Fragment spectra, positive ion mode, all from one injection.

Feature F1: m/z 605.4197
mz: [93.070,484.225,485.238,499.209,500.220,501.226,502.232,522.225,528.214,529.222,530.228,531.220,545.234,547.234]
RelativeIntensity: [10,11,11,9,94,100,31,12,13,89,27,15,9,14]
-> Low-mass fragments fit 93.070 C7H9+. RT = 20.9 min

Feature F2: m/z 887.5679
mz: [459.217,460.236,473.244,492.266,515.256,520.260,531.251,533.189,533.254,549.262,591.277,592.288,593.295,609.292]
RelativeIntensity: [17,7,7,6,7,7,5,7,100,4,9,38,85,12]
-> Ion formula probably C55H75N4O6+. RT = 24.1 min

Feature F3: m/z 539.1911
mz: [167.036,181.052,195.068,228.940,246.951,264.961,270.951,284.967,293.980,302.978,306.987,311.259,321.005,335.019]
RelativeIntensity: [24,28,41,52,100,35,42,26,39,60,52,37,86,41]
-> No confident match or formula. RT = 24.9 min

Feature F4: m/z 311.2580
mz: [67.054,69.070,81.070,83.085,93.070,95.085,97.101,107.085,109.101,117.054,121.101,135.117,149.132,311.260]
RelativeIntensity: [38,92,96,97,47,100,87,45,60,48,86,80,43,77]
ion: ["C5H7+","C5H9+","C6H9+","C6H11+","C7H9+","C7H11+","C7H13+","C8H11+","C8H13+","C5H9O3+ loss of C14H26","C9H13+ loss of C10H22O3","C10H15+ loss of C9H20O3","C11H17+ loss of C8H18O3","C19H35O3+ precursor"]
-> C19H35O3+; most likely C19H36O4 as [M+H-H2O]+. No structure assigned. Likely class: Glycerolipids. RT = 20.1 min

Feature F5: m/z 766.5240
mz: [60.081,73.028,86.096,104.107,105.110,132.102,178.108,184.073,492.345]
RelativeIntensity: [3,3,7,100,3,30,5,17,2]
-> Low-mass fragments fit 132.102 C6H14NO2+, 104.107 C5H14NO+, 86.096 C5H12N+. RT = 19.9 min

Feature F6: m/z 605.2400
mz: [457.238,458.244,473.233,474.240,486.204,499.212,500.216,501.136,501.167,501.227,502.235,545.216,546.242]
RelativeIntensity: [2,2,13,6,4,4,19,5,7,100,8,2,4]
ion: [null,null,null,null,null,null,"C29H30N3O5+ loss of C6H3NO",null,null,null,null,null,null]
-> Ion formula probably C35H33N4O6+. Likely class: Tetrapyrroles and derivatives. RT = 21.4 min.
Chance of each structure for C35H32N4O6 [M+H]+: C=Cc1c(C)c2cc3nc(c4c5[nH]c(cc6nc(cc1[nH]2)C(C)=C6CC)c(C)c5C(=O)C4(O)C(=O)OC)C(C=CC(=O)O)=C3C: 0.42; not listed: 0.58

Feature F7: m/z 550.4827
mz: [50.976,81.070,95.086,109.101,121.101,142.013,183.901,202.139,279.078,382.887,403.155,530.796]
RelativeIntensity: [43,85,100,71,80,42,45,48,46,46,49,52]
ion: [null,"C6H9+","C7H11+","C8H13+","C9H13+",null,null,null,null,null,null,null]
-> Ion formula probably C34H64NO4+. RT = 23.1 min

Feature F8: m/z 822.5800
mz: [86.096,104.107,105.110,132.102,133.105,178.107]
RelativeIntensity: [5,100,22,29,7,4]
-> Low-mass fragments fit 132.102 C6H14NO2+, 104.107 C5H14NO+. RT = 20.3 min

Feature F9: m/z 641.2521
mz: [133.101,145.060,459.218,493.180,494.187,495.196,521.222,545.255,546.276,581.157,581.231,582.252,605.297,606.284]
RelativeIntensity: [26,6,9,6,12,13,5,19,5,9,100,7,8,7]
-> Mass differences fit C2H4O2 to 581.231. Low-mass fragments fit 145.060 C5H9N2O3+, 133.101 C10H13+. RT = 22.8 min

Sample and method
Source given for the study: environmental samples
Acquired on: Q Exactive
Preparation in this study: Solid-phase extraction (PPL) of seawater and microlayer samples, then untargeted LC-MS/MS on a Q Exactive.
Material: total organic matter
Extract: solid-phase extraction (PPL)
Setting: seaspray mesocosm
Dataset: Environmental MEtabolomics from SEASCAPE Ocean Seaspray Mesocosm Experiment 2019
Tags: Environmental Metabolomics, Seaspray Aerosol, DOM, Dissolved Organic Matter, Exometabolome
